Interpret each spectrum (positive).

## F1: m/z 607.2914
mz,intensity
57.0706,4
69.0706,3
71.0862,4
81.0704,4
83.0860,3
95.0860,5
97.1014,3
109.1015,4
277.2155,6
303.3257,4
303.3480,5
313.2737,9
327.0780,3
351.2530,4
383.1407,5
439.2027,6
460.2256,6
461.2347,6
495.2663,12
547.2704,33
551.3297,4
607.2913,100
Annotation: Best ion formula, uncertain: C36H39N4O5+. (p = 0.59). Elutes at 14.4 min.
Peak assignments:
- 57.0706: C4H9+
- 69.0706: C5H9+
- 71.0862: C5H11+
- 81.0704: C6H9+
- 83.0860: C6H11+
- 95.0860: C7H11+
- 97.1014: C7H13+
- 109.1015: C8H13+
- 277.2155: C16H27N3O+•
- 327.0780: C20H11N2O3+
- 383.1407: C24H19N2O3+
- 439.2027: C28H27N2O3+
- 461.2347: C30H29N4O+
- 495.2663: C32H35N2O3+
- 547.2704: C34H35N4O3+
- 607.2913: C36H39N4O5+ (precursor)

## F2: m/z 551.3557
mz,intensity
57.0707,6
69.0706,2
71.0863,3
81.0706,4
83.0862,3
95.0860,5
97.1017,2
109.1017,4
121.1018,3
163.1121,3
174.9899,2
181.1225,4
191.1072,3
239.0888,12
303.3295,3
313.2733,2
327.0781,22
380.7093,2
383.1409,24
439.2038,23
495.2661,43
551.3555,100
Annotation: Fragments with one fitting formula: 163.1121 C11H15O+, 121.1018 C9H13+, 109.1017 C8H13+, 95.0860 C7H11+, 83.0862 C6H11+, 81.0706 C6H9+. No formula scored well. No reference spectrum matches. Elutes at 13.9 min.

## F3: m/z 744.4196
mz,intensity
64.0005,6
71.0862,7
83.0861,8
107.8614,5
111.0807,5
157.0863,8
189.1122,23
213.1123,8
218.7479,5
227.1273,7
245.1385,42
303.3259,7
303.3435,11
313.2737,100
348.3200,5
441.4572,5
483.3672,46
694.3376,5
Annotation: Likely formula C34H62O14S ([M+NH4]+, ion C34H66NO14S+). (p = 0.78). Elutes at 16.1 min.
Peak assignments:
- 71.0862: C5H11+
- 83.0861: C6H11+
- 111.0807: C7H11O+
- 157.0863: C8H13O3+
- 189.1122: C9H17O4+
- 213.1123: C11H17O4+
- 245.1385: C12H21O5+
- 313.2737: C19H37O3+
- 483.3672: C32H51OS+

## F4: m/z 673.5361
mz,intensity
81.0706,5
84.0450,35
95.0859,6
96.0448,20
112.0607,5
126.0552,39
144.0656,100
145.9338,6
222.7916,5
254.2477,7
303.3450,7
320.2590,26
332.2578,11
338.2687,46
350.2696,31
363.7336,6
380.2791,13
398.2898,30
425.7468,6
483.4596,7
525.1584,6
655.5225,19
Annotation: Candidate ion formulas, none certain: C37H73N2O8+ (score 0.64, explains 69%). Top candidate: [M+H]+ of C37H72N2O8. Under C37H73N2O8+: fragments: 398.2898 C22H40NO5+, 350.2696 C21H36NO3+, 338.2687 C20H36NO3+, 320.2590 C20H34NO2+, 254.2477 C16H32NO+, 144.0656 C6H10NO3+, 126.0552 C6H8NO2+, 96.0448 C5H6NO+, 95.0859 C7H11+, 84.0450 C4H6NO+, 81.0706 C6H9+. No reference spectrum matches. Elutes at 15.0 min.

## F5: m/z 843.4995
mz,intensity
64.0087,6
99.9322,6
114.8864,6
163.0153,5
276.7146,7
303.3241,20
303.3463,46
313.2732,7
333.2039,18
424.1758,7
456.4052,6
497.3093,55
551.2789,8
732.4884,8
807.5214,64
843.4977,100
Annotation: Best ion formula, uncertain: C42H77NaO13P+. Another ion of the same compound would help confirm this. Elutes at 14.3 min.

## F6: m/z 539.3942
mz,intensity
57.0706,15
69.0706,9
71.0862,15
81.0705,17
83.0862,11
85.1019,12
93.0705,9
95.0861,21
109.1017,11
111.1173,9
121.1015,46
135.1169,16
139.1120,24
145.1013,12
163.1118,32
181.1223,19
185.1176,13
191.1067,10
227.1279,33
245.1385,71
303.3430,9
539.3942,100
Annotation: Best ion formula, uncertain: C31H55O7+. (p = 0.67). Elutes at 13.7 min.
Peak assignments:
- 57.0706: C4H9+
- 69.0706: C5H9+
- 71.0862: C5H11+
- 81.0705: C6H9+
- 83.0862: C6H11+
- 85.1019: C6H13+
- 93.0705: C7H9+
- 95.0861: C7H11+
- 109.1017: C8H13+
- 111.1173: C8H15+
- 121.1015: C9H13+
- 135.1169: C10H15+
- 139.1120: C9H15O+
- 145.1013: C11H13+
- 163.1118: C11H15O+
- 181.1223: C11H17O2+
- 185.1176: C10H17O3+
- 191.1067: C12H15O2+
- 227.1279: C12H19O4+
- 245.1385: C12H21O5+
- 539.3942: C31H55O7+ (precursor)

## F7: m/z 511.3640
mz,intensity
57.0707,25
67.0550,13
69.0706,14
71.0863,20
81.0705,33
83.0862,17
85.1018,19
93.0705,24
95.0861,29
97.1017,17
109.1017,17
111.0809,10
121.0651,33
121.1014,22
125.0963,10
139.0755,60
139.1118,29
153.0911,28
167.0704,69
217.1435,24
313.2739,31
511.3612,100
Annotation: Fragments with one fitting formula: 139.1118 C9H15O+, 125.0963 C8H13O+, 121.1014 C9H13+, 121.0651 C8H9O+, 111.0809 C7H11O+, 109.1017 C8H13+, 97.1017 C7H13+, 95.0861 C7H11+, 93.0705 C7H9+, 85.1018 C6H13+, 83.0862 C6H11+, 81.0705 C6H9+, 69.0706 C5H9+. Candidate ion formulas, none certain: C29H51O7+ (score 0.36, explains 87%). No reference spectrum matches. Elutes at 13.9 min.

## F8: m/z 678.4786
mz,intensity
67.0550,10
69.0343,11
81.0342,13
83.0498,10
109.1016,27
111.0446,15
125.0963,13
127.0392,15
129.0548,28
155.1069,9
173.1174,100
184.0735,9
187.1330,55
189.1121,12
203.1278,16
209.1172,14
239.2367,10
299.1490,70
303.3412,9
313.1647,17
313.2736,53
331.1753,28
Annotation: Candidate ion formulas, none certain: C35H68NO11+ (score 0.61, explains 93%). Under C35H68NO11+: peaks explained: 331.1753 C16H27O7+, 313.2736 C19H37O3+, 313.1647 C16H25O6+, 299.1490 C15H23O6+, 239.2367 C16H31O+, 209.1172 C12H17O3+, 203.1278 C10H19O4+, 189.1121 C9H17O4+, 187.1330 C10H19O3+, 173.1174 C9H17O3+, 155.1069 C9H15O2+, 129.0548 C6H9O3+, 127.0392 C6H7O3+, 125.0963 C8H13O+, 111.0446 C6H7O2+, 109.1016 C8H13+, 83.0498 C5H7O+, 81.0342 C5H5O+, 69.0343 C4H5O+, 67.0550 C5H7+. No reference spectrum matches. Elutes at 13.8 min.

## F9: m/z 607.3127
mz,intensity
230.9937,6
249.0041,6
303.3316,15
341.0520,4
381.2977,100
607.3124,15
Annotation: Likely the lipid SQMG 18:0 (C27H52O11S, [M+Na]+). (p = 0.75). Elutes at 16.0 min.
Peak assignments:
- 341.0520: C9H18NaO10S+
- 381.2977: C21H42NaO4+
- 607.3124: C27H52NaO11S+ (precursor)

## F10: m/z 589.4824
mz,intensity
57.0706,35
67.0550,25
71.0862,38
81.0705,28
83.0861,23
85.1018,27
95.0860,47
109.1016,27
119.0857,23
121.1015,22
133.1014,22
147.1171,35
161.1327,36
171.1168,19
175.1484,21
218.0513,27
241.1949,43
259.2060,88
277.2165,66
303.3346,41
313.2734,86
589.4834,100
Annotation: Likely formula C37H64O5 ([M+H]+, ion C37H65O5+). (p = 0.89). Elutes at 14.7 min.
Peak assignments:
- 57.0706: C4H9+
- 67.0550: C5H7+
- 71.0862: C5H11+
- 81.0705: C6H9+
- 83.0861: C6H11+
- 85.1018: C6H13+
- 95.0860: C7H11+
- 109.1016: C8H13+
- 119.0857: C9H11+
- 121.1015: C9H13+
- 133.1014: C10H13+
- 147.1171: C11H15+
- 161.1327: C12H17+
- 171.1168: C13H15+
- 175.1484: C13H19+
- 241.1949: C18H25+
- 259.2060: C18H27O+
- 277.2165: C18H29O2+
- 313.2734: C19H37O3+
- 589.4834: C37H65O5+ (precursor)

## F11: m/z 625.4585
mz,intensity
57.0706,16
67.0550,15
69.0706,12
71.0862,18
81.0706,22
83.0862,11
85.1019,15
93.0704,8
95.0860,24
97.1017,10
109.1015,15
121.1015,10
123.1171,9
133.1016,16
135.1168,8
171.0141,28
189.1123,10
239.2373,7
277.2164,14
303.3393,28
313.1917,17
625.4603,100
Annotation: Fragments with one fitting formula: 135.1168 C10H15+, 133.1016 C10H13+, 123.1171 C9H15+, 121.1015 C9H13+, 109.1015 C8H13+, 97.1017 C7H13+, 95.0860 C7H11+, 93.0704 C7H9+, 85.1019 C6H13+, 83.0862 C6H11+, 81.0706 C6H9+, 71.0862 C5H11+, 69.0706 C5H9+. No formula scored well. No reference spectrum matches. Elutes at 14.7 min.

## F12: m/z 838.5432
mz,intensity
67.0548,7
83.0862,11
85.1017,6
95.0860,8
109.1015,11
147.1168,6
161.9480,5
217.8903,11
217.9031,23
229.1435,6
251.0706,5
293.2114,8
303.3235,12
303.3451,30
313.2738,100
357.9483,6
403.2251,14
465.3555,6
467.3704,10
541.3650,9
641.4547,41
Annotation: A weak lead: PI 33:2, C42H77O13P, [M+NH4]+. (p = 0.61). Elutes at 14.3 min.
Peak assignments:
- 67.0548: C5H7+
- 83.0862: C6H11+
- 85.1017: C6H13+
- 95.0860: C7H11+
- 109.1015: C8H13+
- 147.1168: C11H15+
- 229.1435: C12H21O4+
- 251.0706: C16H11O3+
- 293.2114: C18H29O3+
- 313.2738: C19H37O3+
- 403.2251: C20H36O6P+
- 541.3650: C30H54O6P+
- 641.4547: C36H66O7P+

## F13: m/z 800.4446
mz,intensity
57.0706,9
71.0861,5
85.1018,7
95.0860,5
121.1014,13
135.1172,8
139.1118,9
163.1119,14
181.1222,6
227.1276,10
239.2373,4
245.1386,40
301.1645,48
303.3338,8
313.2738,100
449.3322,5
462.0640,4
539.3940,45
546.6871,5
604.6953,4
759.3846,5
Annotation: A weak lead: SQDG 28:2;O3, C37H66O15S, [M+NH4]+. (p = 0.73). Elutes at 13.6 min.
Peak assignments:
- 57.0706: C4H9+
- 71.0861: C5H11+
- 85.1018: C6H13+
- 95.0860: C7H11+
- 121.1014: C9H13+
- 135.1172: C10H15+
- 139.1118: C9H15O+
- 163.1119: C11H15O+
- 181.1222: C11H17O2+
- 227.1276: C12H19O4+
- 239.2373: C16H31O+
- 245.1386: C12H21O5+
- 301.1645: C15H25O6+
- 313.2738: C19H37O3+

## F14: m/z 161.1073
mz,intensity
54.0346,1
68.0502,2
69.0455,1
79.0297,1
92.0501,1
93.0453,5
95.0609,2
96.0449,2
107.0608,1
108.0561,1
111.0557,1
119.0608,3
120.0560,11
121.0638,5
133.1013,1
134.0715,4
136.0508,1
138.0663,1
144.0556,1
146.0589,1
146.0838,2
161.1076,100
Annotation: Best ion formula, uncertain: C10H13N2+. Elutes at 15.6 min.

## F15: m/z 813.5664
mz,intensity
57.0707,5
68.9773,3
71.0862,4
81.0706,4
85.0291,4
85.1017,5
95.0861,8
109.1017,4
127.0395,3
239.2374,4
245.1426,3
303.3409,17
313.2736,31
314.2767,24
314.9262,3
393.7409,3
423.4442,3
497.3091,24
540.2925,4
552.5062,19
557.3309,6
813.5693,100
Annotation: Fragments with one fitting formula: 127.0395 C6H7O3+, 109.1017 C8H13+, 95.0861 C7H11+, 85.1017 C6H13+, 85.0291 C4H5O2+, 81.0706 C6H9+, 71.0862 C5H11+. No formula scored well. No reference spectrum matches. Elutes at 15.4 min.

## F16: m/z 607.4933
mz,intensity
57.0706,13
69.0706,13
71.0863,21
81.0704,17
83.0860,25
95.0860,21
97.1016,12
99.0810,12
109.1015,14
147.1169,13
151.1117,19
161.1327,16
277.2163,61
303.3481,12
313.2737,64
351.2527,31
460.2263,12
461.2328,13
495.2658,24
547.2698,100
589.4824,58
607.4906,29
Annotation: Ion formula C37H67O6+; adduct and structure open. Likely class: Glycerolipids. (p = 0.99). Elutes at 14.6 min.
Peak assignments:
- 57.0706: C4H9+
- 69.0706: C5H9+
- 71.0863: C5H11+
- 81.0704: C6H9+
- 83.0860: C6H11+
- 95.0860: C7H11+
- 97.1016: C7H13+
- 99.0810: C6H11O+
- 109.1015: C8H13+
- 147.1169: C11H15+
- 151.1117: C10H15O+
- 161.1327: C12H17+
- 277.2163: C18H29O2+
- 313.2737: C19H37O3+
- 351.2527: C21H35O4+
- 589.4824: C37H65O5+
- 607.4906: C37H67O6+ (precursor)

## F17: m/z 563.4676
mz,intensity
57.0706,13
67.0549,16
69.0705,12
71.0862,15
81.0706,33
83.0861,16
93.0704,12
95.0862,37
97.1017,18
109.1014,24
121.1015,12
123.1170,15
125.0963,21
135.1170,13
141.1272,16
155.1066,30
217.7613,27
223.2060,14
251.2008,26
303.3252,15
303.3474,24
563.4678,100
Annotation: Best ion formula, uncertain: C35H63O5+. Elutes at 14.3 min.
Peak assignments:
- 57.0706: C4H9+
- 67.0549: C5H7+
- 69.0705: C5H9+
- 71.0862: C5H11+
- 81.0706: C6H9+
- 83.0861: C6H11+
- 93.0704: C7H9+
- 95.0862: C7H11+
- 97.1017: C7H13+
- 109.1014: C8H13+
- 121.1015: C9H13+
- 123.1170: C9H15+
- 125.0963: C8H13O+
- 135.1170: C10H15+
- 141.1272: C9H17O+
- 155.1066: C9H15O2+
- 223.2060: C15H27O+
- 251.2008: C16H27O2+
- 563.4678: C35H63O5+ (precursor)

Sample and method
Listed for the study as a whole: Synechococcus, environmental samples
MS platform: Orbitrap QExactive HF
Preparation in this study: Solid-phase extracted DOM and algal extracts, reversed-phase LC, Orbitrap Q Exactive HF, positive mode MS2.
Sample: material: algal extract
Study: DOM Interlab-LCMS 2021 - lab15
Tags: DOM, Interlab Study
Repository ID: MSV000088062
